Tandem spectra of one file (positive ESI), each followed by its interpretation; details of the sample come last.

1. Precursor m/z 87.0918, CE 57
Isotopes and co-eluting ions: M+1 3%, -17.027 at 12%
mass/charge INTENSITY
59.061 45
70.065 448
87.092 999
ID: Tentatively Piperazine, C1CNCCN1 (C4H10N2, [M+H]+). Retention 377 s.
Annotated peaks: 87.092 = C4H11N2+ precursor; 70.065 = C4H8N+ (NH3 lost); 59.061 = C2H7N2+ (C2H4 lost)
Ranked candidates for C4H10N2 [M+H]+: Piperazine, C1CNCCN1 0.69; pyrrolidin-3-amine, NC1CCNC1 0.04; none of these 0.27

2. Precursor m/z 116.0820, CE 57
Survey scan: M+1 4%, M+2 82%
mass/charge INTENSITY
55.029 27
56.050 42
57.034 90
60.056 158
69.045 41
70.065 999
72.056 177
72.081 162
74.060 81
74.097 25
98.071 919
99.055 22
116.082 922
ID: Likely formula C4H9N3O ([M+H]+, ion C4H10N3O+). Retention 371 s.
Annotated peaks: 116.082 = C4H10N3O+ precursor; 98.071 = C4H8N3+ (H2O lost); 74.060 = C3H8NO+ (CH2N2 lost); 69.045 = C3H5N2+ (CH5NO lost); 57.034 = C3H5O+ (CH5N3 lost); 56.050 = C3H6N+ (CH4N2O lost)
Ranked candidates for C4H9N3O [M+H]+: 2-amino-1,4,5,6-tetrahydropyrimidin-6-ol, NC1=NCCC(O)N1 0.34; 2-(3-oxopropyl)guanidine, NC(N)=NCCC=O 0.04; none of these 0.62

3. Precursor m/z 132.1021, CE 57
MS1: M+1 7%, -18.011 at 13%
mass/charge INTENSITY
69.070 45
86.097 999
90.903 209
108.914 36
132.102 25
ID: [M+H]+ of C6H13NO2; a weak lead is Leucine, CC(C)CC(N)C(=O)O or something close to it. Class: Carboxylic acids and derivatives. Retention 375 s.
Annotated peaks: 132.102 = C6H14NO2+ precursor; 86.097 = C5H12N+ (CH2O2 lost); 69.070 = C5H9+ (CH5NO2 lost)
Ranked candidates for C6H13NO2 [M+H]+: Leucine, CC(C)CC(N)C(=O)O 0.55; Isoleucine, CCC(C)C(N)C(=O)O 0.10; none of these 0.35

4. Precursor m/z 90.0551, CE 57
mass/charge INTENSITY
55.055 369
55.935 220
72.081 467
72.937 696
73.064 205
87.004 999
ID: Best ion formula, uncertain: C3H8NO2+. Some main peaks are unassigned, so the spectrum may be mixed. Retention 365 s.

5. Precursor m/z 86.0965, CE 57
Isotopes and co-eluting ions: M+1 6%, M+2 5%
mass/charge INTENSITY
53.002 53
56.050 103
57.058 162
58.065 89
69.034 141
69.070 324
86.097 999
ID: Likely formula C5H11N ([M+H]+, ion C5H12N+). Retention 359 s.
Annotated peaks: 86.097 = C5H12N+ precursor; 69.070 = C5H9+ (NH3 lost); 58.065 = C3H8N+ (C2H4 lost); 56.050 = C3H6N+ (C2H6 lost)
Ranked candidates for C5H11N [M+H]+: pentan-2-imine, CCCC(C)=N 0.07; Piperidine, C1CCNCC1 0.07; none of these 0.86

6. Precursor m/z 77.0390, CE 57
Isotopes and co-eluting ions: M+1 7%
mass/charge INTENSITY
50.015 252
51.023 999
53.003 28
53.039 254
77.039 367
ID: Best ion formula, uncertain: C6H5+. Retention 369 s.
Annotated peaks: 77.039 = C6H5+ precursor; 51.023 = C4H3+ (C2H2 lost); 50.015 = C4H2+•
Ranked candidates for C6H6O [M+H-H2O]+: Phenol, Oc1ccccc1 0.39; none of these 0.61

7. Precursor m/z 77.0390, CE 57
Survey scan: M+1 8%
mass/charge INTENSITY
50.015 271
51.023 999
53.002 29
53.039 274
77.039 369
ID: The ion is C6H5+. May be an in-source fragment. Retention 374 s.
Annotated peaks: 77.039 = C6H5+ precursor; 51.023 = C4H3+ (C2H2 lost); 50.015 = C4H2+•

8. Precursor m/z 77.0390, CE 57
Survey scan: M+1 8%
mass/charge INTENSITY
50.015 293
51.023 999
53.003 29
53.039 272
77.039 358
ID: Tentatively Phenol, Oc1ccccc1 (C6H6O, [M+H-H2O]+). Retention 359 s.
Annotated peaks: 77.039 = C6H5+ precursor; 51.023 = C4H3+ (C2H2 lost); 50.015 = C4H2+•
Ranked candidates for C6H6O [M+H-H2O]+: Phenol, Oc1ccccc1 0.67; none of these 0.33

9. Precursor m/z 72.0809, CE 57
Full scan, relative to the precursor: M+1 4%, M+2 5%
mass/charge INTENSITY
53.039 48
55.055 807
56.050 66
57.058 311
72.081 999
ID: Likely formula C4H9N ([M+H]+, ion C4H10N+). Retention 354 s.
Annotated peaks: 72.081 = C4H10N+ precursor; 56.050 = C3H6N+ (CH4 lost); 55.055 = C4H7+ (NH3 lost)
Ranked candidates: Pyrrolidine, C1CCNC1 as [M+H]+ 0.42; 1-amino-2-methylpropan-2-ol, CC(C)(O)CN as [M+H-H2O]+ 0.05; none of these 0.53

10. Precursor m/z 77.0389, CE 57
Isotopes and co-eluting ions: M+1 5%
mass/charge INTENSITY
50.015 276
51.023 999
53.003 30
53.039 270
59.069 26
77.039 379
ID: Best ion formula, uncertain: C6H5+. May be an in-source fragment. Retention 379 s.
Annotated peaks: 77.039 = C6H5+ precursor; 51.023 = C4H3+ (C2H2 lost); 50.015 = C4H2+•

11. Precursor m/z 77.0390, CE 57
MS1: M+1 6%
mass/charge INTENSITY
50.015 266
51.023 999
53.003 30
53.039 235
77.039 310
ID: Tentatively Phenol, Oc1ccccc1 (C6H6O, [M+H-H2O]+). Retention 364 s.
Annotated peaks: 77.039 = C6H5+ precursor; 51.023 = C4H3+ (C2H2 lost); 50.015 = C4H2+•
Ranked candidates for C6H6O [M+H-H2O]+: Phenol, Oc1ccccc1 0.61; none of these 0.39

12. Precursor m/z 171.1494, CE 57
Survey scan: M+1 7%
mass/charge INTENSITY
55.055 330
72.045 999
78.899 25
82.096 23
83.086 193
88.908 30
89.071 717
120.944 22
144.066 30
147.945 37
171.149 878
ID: Tentatively 3-Cyclohexyl-1,1-dimethylurea, CN(C)C(=O)NC1CCCCC1 (C9H18N2O, [M+H]+). Retention 380 s.
Annotated peaks: 171.149 = C9H19N2O+ precursor; 89.071 = C3H9N2O+ (C6H10 lost); 83.086 = C6H11+ (C3H8N2O lost); 72.045 = C3H6NO+ (C6H13N lost); 55.055 = C4H7+
Ranked candidates for C9H18N2O [M+H]+: 3-Cyclohexyl-1,1-dimethylurea, CN(C)C(=O)NC1CCCCC1 0.59; none of these 0.41

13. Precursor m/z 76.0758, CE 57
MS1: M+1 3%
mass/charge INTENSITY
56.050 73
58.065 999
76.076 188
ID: Likely N-Methylethanolamine, CNCCO (C3H9NO, [M+H]+). Retention 378 s.
Annotated peaks: 76.076 = C3H10NO+ precursor; 58.065 = C3H8N+ (H2O lost)
Ranked candidates for C3H9NO [M+H]+: N-Methylethanolamine, CNCCO 0.74; Trimethylamine N-oxide, C[N+](C)(C)[O-] 0.04; none of these 0.22

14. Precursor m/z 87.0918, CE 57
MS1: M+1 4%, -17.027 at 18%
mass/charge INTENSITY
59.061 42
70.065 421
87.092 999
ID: Tentatively Piperazine, C1CNCCN1 (C4H10N2, [M+H]+). Retention 359 s.
Annotated peaks: 87.092 = C4H11N2+ precursor; 70.065 = C4H8N+ (NH3 lost); 59.061 = C2H7N2+ (C2H4 lost)
Ranked candidates for C4H10N2 [M+H]+: Piperazine, C1CNCCN1 0.69; pyrrolidin-3-amine, NC1CCNC1 0.04; none of these 0.27

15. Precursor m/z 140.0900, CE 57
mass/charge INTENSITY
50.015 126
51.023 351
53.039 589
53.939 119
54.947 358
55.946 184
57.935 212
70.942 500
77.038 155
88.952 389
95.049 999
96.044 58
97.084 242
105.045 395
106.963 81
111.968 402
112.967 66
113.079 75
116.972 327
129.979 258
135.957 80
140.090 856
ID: No confident formula. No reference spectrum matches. The spectrum may be mixed. Retention 370 s.

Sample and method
Source given for the study: Eggerthella lenta
Acquired on: Thermo Q Exactive HF hybrid Orbitrap
Sample metadata: time: 44; time point: TP3; sample: R_c_TP3i_2; material: Bacterial culture supernatant; strain: c; chromatography: HILIC; ACQUITY UPLC BEH Amide (150 x 2.1mm,1.7um)
Study: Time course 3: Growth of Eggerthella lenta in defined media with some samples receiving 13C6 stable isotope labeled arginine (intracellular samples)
